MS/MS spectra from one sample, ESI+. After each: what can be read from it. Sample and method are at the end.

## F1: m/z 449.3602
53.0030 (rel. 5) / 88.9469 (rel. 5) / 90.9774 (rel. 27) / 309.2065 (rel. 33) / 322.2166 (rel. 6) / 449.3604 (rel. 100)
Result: Ion formula C26H50NaO4+; adduct and structure open. This scan alone may not settle the call. It comes off at 10.4 min.

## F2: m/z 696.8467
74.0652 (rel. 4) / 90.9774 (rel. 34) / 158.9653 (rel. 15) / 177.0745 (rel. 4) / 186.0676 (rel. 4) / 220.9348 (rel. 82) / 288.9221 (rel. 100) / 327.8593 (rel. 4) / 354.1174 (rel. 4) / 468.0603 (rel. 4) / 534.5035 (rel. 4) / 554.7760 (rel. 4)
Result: Likely inorganic or metal-containing ion. (p = 0.80). It comes off at 10.3 min.

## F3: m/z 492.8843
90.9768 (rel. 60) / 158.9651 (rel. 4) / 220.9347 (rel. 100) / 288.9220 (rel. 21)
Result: Likely inorganic or metal-containing ion. (p = 0.80). It comes off at 10.3 min.

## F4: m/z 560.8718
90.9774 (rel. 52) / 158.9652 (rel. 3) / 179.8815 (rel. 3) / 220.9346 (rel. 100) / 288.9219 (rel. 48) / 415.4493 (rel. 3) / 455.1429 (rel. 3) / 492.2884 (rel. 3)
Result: Likely inorganic or metal-containing ion. (p = 0.80). It comes off at 10.3 min.

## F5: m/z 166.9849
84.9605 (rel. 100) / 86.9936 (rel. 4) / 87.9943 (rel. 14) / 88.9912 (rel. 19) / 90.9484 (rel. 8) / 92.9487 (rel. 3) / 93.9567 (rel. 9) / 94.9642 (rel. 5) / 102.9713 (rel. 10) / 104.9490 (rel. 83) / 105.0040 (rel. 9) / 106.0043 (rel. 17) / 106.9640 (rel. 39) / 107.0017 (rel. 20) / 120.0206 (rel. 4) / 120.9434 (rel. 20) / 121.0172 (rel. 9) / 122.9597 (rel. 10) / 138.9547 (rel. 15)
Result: Likely inorganic or metal-containing ion. (p = 0.80). It comes off at 10.3 min.

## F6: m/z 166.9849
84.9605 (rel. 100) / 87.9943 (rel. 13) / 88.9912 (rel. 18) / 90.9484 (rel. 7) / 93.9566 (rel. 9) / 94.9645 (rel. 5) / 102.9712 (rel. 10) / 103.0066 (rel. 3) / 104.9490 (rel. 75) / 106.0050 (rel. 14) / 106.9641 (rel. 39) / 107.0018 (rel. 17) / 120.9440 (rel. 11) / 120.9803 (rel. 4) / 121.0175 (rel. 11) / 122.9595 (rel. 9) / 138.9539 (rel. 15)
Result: Likely inorganic or metal-containing ion. (p = 0.80). It comes off at 10.4 min.

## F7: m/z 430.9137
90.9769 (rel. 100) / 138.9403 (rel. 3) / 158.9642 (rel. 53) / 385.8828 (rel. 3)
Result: Likely inorganic or metal-containing ion. (p = 0.65). It comes off at 10.3 min.

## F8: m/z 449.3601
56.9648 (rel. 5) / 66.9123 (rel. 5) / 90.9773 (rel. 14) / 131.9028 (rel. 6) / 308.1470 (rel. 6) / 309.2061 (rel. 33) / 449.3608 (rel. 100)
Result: Ion formula C26H50NaO4+; adduct and structure open. This scan alone may not settle the call. It comes off at 10.3 min.

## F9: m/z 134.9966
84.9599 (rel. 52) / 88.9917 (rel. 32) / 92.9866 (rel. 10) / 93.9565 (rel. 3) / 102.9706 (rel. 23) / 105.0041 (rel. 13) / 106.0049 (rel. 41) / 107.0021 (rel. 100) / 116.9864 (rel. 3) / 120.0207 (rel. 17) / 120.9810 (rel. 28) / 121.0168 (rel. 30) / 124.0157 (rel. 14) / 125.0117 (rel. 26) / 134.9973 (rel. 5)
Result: Reads as calcium adduct ion (CaC2H7O4+). (p = 0.91). It comes off at 10.3 min.

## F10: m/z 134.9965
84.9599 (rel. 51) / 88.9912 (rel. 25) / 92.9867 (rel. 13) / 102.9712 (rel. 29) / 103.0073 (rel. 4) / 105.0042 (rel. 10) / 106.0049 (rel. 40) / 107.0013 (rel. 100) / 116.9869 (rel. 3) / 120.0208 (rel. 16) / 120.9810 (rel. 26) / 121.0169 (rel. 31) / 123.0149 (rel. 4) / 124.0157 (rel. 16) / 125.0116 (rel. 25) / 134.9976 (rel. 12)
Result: Reads as calcium adduct ion (CaC2H7O4+). (p = 0.91). It comes off at 10.3 min.

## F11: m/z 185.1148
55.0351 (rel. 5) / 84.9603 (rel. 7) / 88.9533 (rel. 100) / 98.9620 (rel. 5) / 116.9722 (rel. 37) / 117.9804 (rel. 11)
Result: Likely inorganic or metal-containing ion. (p = 0.80). It comes off at 10.2 min.

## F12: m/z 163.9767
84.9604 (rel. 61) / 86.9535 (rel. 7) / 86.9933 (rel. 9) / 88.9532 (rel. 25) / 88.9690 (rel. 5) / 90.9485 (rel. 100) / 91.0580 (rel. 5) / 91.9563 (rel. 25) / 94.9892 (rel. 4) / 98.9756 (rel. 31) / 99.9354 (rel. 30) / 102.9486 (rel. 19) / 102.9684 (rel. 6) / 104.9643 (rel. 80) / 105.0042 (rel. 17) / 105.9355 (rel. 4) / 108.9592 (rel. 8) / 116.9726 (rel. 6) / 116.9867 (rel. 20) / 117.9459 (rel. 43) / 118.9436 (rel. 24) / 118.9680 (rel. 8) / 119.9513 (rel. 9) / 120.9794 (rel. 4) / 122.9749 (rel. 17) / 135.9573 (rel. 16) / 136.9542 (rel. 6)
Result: Likely inorganic or metal-containing ion. (p = 0.80). It comes off at 10.4 min.

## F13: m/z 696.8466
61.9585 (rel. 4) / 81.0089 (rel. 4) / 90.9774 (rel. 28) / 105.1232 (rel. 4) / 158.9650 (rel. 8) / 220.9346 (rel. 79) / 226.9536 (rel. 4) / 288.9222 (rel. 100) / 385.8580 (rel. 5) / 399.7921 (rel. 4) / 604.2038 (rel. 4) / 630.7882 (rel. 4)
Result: Likely inorganic or metal-containing ion. (p = 0.80). It comes off at 10.2 min.

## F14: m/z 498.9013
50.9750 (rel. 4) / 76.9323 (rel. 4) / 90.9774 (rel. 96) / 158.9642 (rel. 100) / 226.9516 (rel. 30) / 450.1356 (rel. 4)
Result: Reads as salt cluster ion (C7H3O10F6Na6+). (p = 0.96). It comes off at 10.3 min.

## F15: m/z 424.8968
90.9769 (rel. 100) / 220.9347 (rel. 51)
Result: Likely inorganic or metal-containing ion. (p = 0.65). It comes off at 10.3 min.

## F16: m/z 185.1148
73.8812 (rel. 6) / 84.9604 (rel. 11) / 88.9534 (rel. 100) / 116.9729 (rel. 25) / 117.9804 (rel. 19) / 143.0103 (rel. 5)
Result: Likely inorganic or metal-containing ion. (p = 0.80). It comes off at 10.3 min.

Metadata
Acquired on: Thermo Fusion
Sample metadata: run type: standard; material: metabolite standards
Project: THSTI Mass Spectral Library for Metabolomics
